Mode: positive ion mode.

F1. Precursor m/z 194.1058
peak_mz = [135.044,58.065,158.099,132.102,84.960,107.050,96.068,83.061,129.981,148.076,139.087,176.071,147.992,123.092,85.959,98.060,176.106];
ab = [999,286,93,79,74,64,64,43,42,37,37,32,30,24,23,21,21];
By mass alone: 58.065 C3H8N+. It comes off at 437 s.

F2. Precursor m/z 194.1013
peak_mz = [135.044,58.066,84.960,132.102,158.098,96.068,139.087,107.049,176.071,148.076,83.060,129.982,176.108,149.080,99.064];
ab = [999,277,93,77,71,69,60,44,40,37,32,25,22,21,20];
By mass alone: 132.102 C6H14NO2+, 58.066 C3H8N+. It comes off at 438 s.

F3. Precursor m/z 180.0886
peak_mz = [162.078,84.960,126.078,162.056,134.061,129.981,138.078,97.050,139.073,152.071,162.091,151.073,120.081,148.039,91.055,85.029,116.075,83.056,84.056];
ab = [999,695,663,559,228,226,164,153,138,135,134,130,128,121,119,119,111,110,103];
Best ion formula, uncertain: C7H10N5O+. The call may need more than this one scan. It comes off at 438 s.

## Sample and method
Instrument: Q Exactive
Preparation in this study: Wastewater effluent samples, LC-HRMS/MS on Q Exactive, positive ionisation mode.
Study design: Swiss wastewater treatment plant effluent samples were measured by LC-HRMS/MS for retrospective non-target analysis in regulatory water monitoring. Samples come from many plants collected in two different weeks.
Method: positive mode LC-MS/MS Q Exactive
Material: wastewater effluent
Data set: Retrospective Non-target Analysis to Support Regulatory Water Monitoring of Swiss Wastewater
